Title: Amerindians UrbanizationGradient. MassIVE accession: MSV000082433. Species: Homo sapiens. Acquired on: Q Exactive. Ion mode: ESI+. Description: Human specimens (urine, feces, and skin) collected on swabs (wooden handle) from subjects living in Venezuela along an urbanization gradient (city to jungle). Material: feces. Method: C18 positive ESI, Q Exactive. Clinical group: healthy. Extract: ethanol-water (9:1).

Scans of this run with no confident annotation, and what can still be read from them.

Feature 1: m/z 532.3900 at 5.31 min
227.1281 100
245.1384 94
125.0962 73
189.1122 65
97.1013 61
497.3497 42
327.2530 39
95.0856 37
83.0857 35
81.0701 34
By mass alone: 97.1013 C7H13+, 95.0856 C7H11+, 83.0857 C6H11+, 81.0701 C6H9+. No confident formula. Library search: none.

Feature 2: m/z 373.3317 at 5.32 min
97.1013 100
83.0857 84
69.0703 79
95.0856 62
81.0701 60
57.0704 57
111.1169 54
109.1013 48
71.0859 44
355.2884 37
Tentatively 11,14-dihydroxydocosanoic acid, CCCCCCCCC(O)CCC(O)CCCCCCCCCC(=O)O or a related isomer (C22H44O4, [M+H]+). Estimated probability 0.51.
Peak formulas, by exact mass: 111.1169 = C8H15+ | 109.1013 = C8H13+ | 97.1013 = C7H13+ | 95.0856 = C7H11+ | 83.0857 = C6H11+ | 81.0701 = C6H9+ | 71.0859 = C5H11+ | 69.0703 = C5H9+ | 57.0704 = C4H9+

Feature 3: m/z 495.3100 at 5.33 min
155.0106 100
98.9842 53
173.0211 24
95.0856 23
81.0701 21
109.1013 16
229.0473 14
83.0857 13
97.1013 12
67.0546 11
Likely formula C24H47O8P ([M+H]+, ion C24H48O8P+). Estimated probability 0.95.
Peak formulas, by exact mass: 229.0473 = C6H14O7P+ | 173.0211 = C3H10O6P+ | 155.0106 = C3H8O5P+ | 109.1013 = C8H13+ | 98.9842 = H4O4P+ | 97.1013 = C7H13+ | 95.0856 = C7H11+ | 83.0857 = C6H11+ | 81.0701 = C6H9+ | 67.0546 = C5H7+

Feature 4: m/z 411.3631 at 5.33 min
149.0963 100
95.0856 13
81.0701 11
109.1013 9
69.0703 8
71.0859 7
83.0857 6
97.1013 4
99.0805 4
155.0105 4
Likely formula C29H46O ([M+H]+, ion C29H47O+). Likely class: Prenol lipids. Estimated probability 0.80.
Peak formulas, by exact mass: 149.0963 = C10H13O+ | 109.1013 = C8H13+ | 99.0805 = C6H11O+ | 97.1013 = C7H13+ | 95.0856 = C7H11+ | 83.0857 = C6H11+ | 81.0701 = C6H9+ | 71.0859 = C5H11+ | 69.0703 = C5H9+
Chance of each structure for C29H46O [M+H]+: 0.13 CC(C)=CCCC(C)CCCC(C)=CCCC1(C)CCc2cc(C)c(C)c(C)c2O1 | 0.07 CC(C)=CCCC(C)=CCCC(C)CCCC1(C)CCc2c(C)cc(C)c(C)c2O1 (in silico) | 0.80 not listed

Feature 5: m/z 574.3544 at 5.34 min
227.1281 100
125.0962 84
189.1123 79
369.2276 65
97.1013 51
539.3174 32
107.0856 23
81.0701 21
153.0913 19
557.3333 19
Likely formula C29H48O10 ([M+NH4]+, ion C29H52NO10+). A better scan would help confirm this. Estimated probability 0.72.
Peak formulas, by exact mass: 557.3333 = C29H49O10+ (loss of NH3) | 369.2276 = C20H33O6+ | 227.1281 = C12H19O4+ | 189.1123 = C9H17O4+ | 153.0913 = C9H13O2+ | 107.0856 = C8H11+ | 97.1013 = C7H13+ | 81.0701 = C6H9+

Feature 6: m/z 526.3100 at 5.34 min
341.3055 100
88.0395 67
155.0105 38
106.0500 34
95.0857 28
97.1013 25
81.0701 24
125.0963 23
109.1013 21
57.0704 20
A weak lead: LPS 18:0, C24H48NO9P, [M+H]+. Estimated probability 0.66.
Peak formulas, by exact mass: 341.3055 = C21H41O3+ | 155.0105 = C3H8O5P+ | 109.1013 = C8H13+ | 106.0500 = C3H8NO3+ | 97.1013 = C7H13+ | 95.0857 = C7H11+ | 88.0395 = C3H6NO2+ | 81.0701 = C6H9+ | 57.0704 = C4H9+

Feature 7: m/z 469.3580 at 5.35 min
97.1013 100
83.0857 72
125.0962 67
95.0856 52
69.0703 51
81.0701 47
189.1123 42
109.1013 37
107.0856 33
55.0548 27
By mass alone: 109.1013 C8H13+, 107.0856 C8H11+, 97.1013 C7H13+, 95.0856 C7H11+, 83.0857 C6H11+, 81.0701 C6H9+, 69.0703 C5H9+, 55.0548 C4H7+. No confident formula. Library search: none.

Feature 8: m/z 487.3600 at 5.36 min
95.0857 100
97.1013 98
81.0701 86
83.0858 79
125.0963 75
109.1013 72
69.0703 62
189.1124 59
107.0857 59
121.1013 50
Ion formula probably C27H51O7+. This ion alone may not settle the call. Estimated probability 0.71.
Peak formulas, by exact mass: 189.1124 = C9H17O4+ | 109.1013 = C8H13+ | 107.0857 = C8H11+ | 97.1013 = C7H13+ | 95.0857 = C7H11+ | 83.0858 = C6H11+ | 81.0701 = C6H9+ | 69.0703 = C5H9+

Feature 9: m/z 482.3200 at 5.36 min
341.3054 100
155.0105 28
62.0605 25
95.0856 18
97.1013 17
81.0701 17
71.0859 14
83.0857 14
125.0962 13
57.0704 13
By mass alone: 97.1013 C7H13+, 95.0856 C7H11+, 83.0857 C6H11+, 81.0701 C6H9+, 71.0859 C5H11+, 62.0605 C2H8NO+, 57.0704 C4H9+. No confident formula. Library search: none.

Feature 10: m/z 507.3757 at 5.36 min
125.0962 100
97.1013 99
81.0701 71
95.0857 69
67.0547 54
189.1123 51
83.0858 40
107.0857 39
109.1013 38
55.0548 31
By mass alone: 109.1013 C8H13+, 107.0857 C8H11+, 97.1013 C7H13+, 95.0857 C7H11+, 83.0858 C6H11+, 81.0701 C6H9+, 67.0547 C5H7+, 55.0548 C4H7+. No confident formula. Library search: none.

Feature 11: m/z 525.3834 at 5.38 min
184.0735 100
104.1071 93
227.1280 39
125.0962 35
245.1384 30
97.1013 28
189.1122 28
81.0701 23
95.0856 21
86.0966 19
By mass alone: 104.1071 C5H14NO+, 97.1013 C7H13+, 95.0856 C7H11+, 86.0966 C5H12N+, 81.0701 C6H9+. No confident formula. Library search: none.

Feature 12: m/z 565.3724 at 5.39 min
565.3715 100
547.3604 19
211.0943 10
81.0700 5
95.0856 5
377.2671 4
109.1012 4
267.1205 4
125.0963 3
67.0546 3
Ion formula probably C30H54NaO8+. Estimated probability 0.52.
Peak formulas, by exact mass: 565.3715 = precursor | 547.3604 = C30H52NaO7+ (loss of H2O) | 267.1205 = C12H20NaO5+ | 211.0943 = C9H16NaO4+ | 109.1012 = C8H13+ | 95.0856 = C7H11+ | 81.0700 = C6H9+ | 67.0546 = C5H7+

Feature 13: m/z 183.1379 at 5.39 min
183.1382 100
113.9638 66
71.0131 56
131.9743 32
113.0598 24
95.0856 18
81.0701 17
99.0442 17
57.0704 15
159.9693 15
Likely formula C11H18O2 ([M+H]+, ion C11H19O2+). Estimated probability 0.73.
Peak formulas, by exact mass: 183.1382 = precursor | 113.0598 = C6H9O2+ (loss of C5H10) | 99.0442 = C5H7O2+ (loss of C6H12) | 95.0856 = C7H11+ (loss of C4H8O2) | 81.0701 = C6H9+ | 71.0131 = C3H3O2+ | 57.0704 = C4H9+

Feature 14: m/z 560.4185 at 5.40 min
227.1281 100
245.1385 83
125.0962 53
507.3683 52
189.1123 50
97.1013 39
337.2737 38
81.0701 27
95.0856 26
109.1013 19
Ion formula probably C30H58NO8+.
Peak formulas, by exact mass: 507.3683 = C30H51O6+ (loss of 2 H2O + NH3) | 337.2737 = C21H37O3+ | 245.1385 = C12H21O5+ | 227.1281 = C12H19O4+ | 189.1123 = C9H17O4+ | 109.1013 = C8H13+ | 97.1013 = C7H13+ | 95.0856 = C7H11+ | 81.0701 = C6H9+

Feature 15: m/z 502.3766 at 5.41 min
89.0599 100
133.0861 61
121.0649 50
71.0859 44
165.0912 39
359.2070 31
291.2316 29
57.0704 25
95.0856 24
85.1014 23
Tentatively CCCCCCCCCc1ccc(OCCOCCOCCOCCOCCOCCO)cc1 or a related isomer (C27H48O7, [M+NH4]+). Estimated probability 0.52.
Peak formulas, by exact mass: 359.2070 = C18H31O7+ | 165.0912 = C10H13O2+ | 121.0649 = C8H9O+ | 95.0856 = C7H11+ | 85.1014 = C6H13+ | 71.0859 = C5H11+ | 57.0704 = C4H9+
Chance of each structure for C27H48O7 [M+NH4]+: 0.19 CCCCCCCCCc1ccc(OCCOCCOCCOCCOCCOCCO)cc1 | 0.06 CCCCCCC(C)(C)c1ccc(OCCOCCOCCOCCOCCOCCO)cc1 | 0.03 CCCCCCCCCc1ccccc1OCCOCCOCCOCCOCCOCCO | 0.72 not listed

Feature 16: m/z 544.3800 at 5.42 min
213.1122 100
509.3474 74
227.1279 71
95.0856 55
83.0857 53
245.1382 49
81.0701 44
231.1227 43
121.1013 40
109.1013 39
By mass alone: 109.1013 C8H13+, 95.0856 C7H11+, 83.0857 C6H11+, 81.0701 C6H9+. No confident formula. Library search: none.

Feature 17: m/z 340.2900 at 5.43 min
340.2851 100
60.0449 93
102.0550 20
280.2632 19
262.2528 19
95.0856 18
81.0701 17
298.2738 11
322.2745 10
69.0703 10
By mass alone: 102.0550 C4H8NO2+, 95.0856 C7H11+, 81.0701 C6H9+, 69.0703 C5H9+, 60.0449 C2H6NO+. No confident formula. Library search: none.

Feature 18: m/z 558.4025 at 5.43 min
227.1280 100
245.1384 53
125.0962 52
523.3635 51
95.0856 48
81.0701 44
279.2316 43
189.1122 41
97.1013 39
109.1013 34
Ion formula probably C30H56NO8+.
Peak formulas, by exact mass: 523.3635 = C30H51O7+ (loss of H2O + NH3) | 279.2316 = C18H31O2+ | 245.1384 = C12H21O5+ | 227.1280 = C12H19O4+ | 189.1122 = C9H17O4+ | 109.1013 = C8H13+ | 97.1013 = C7H13+ | 95.0856 = C7H11+ | 81.0701 = C6H9+

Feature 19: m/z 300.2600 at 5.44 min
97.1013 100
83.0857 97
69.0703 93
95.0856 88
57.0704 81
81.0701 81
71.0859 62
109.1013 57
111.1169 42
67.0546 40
Ion formula probably C18H35O3+. What was isolated is the M+1 isotope of that ion. Estimated probability 0.65.

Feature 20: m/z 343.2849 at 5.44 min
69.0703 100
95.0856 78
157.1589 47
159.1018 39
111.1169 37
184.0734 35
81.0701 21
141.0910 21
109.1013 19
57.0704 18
By mass alone: 111.1169 C8H15+, 109.1013 C8H13+, 95.0856 C7H11+, 81.0701 C6H9+, 69.0703 C5H9+, 57.0704 C4H9+. No confident formula. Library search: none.

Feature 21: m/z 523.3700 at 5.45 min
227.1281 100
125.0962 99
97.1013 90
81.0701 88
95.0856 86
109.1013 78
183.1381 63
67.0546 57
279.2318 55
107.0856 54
By mass alone: 109.1013 C8H13+, 107.0856 C8H11+, 97.1013 C7H13+, 95.0856 C7H11+, 81.0701 C6H9+, 67.0546 C5H7+. No confident formula. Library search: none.

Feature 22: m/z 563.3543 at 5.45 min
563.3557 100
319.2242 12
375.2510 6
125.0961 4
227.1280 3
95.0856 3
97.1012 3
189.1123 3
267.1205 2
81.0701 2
Ion formula probably C30H52NaO8+.
Peak formulas, by exact mass: 563.3557 = precursor | 319.2242 = C18H32NaO3+ | 267.1205 = C12H20NaO5+ | 227.1280 = C12H19O4+ | 189.1123 = C9H17O4+ | 97.1012 = C7H13+ | 95.0856 = C7H11+ | 81.0701 = C6H9+

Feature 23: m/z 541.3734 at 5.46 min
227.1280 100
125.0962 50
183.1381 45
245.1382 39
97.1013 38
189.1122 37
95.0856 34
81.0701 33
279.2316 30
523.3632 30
Ion formula probably C30H53O8+. Estimated probability 0.56.
Peak formulas, by exact mass: 523.3632 = C30H51O7+ (loss of H2O) | 279.2316 = C18H31O2+ | 245.1382 = C12H21O5+ | 227.1280 = C12H19O4+ | 189.1122 = C9H17O4+ | 183.1381 = C11H19O2+ | 97.1013 = C7H13+ | 95.0856 = C7H11+ | 81.0701 = C6H9+

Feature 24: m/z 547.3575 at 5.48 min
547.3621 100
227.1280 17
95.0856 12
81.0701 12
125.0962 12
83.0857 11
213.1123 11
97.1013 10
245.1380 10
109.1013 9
Ion formula probably C30H52NaO7+. A better scan would help confirm this. Estimated probability 0.70.
Peak formulas, by exact mass: 547.3621 = precursor | 245.1380 = C12H21O5+ | 227.1280 = C12H19O4+ | 213.1123 = C11H17O4+ | 109.1013 = C8H13+ | 97.1013 = C7H13+ | 95.0856 = C7H11+ | 83.0857 = C6H11+ | 81.0701 = C6H9+

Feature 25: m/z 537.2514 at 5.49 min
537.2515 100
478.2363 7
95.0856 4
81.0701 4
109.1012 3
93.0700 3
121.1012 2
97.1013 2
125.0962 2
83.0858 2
By mass alone: 109.1012 C8H13+, 97.1013 C7H13+, 95.0856 C7H11+, 93.0700 C7H9+, 83.0858 C6H11+, 81.0701 C6H9+. Candidate ion formulas, none certain: C31H37O8+ (95% of fragment height). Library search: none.

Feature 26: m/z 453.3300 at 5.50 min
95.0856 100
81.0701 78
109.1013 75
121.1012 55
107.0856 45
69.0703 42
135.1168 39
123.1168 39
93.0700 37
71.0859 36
Candidate ion formulas, none certain: C25H45N2O5+ (100% of fragment height). Top candidate: [M+H]+ of C25H44N2O5. If C25H45N2O5+: fragments: 135.1168 C10H15+, 123.1168 C9H15+, 109.1013 C8H13+, 107.0856 C8H11+, 95.0856 C7H11+, 93.0700 C7H9+, 81.0701 C6H9+, 71.0859 C5H11+, 69.0703 C5H9+. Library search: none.

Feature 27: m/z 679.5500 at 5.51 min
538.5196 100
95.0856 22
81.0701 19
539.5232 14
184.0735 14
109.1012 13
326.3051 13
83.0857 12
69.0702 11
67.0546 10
By mass alone: 109.1012 C8H13+, 95.0856 C7H11+, 83.0857 C6H11+, 81.0701 C6H9+, 69.0702 C5H9+, 67.0546 C5H7+. No confident formula. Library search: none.

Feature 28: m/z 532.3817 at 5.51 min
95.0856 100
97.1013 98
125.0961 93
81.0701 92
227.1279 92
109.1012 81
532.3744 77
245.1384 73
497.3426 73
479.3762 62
By mass alone: 109.1012 C8H13+, 97.1013 C7H13+, 95.0856 C7H11+, 81.0701 C6H9+. No confident formula. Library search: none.

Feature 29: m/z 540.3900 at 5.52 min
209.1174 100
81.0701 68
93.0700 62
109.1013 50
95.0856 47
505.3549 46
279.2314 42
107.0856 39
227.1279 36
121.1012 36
Ion formula probably C30H54NO7+. Estimated probability 0.56.
Peak formulas, by exact mass: 505.3549 = C30H49O6+ (loss of H2O + NH3) | 279.2314 = C18H31O2+ | 227.1279 = C12H19O4+ | 209.1174 = C12H17O3+ | 109.1013 = C8H13+ | 107.0856 = C8H11+ | 95.0856 = C7H11+ | 93.0700 = C7H9+ | 81.0701 = C6H9+

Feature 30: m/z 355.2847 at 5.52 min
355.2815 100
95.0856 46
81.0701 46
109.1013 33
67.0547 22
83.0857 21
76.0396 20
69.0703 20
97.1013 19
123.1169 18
By mass alone: 123.1169 C9H15+, 109.1013 C8H13+, 97.1013 C7H13+, 95.0856 C7H11+, 83.0857 C6H11+, 81.0701 C6H9+, 76.0396 C2H6NO2+, 69.0703 C5H9+, 67.0547 C5H7+. No confident formula. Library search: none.
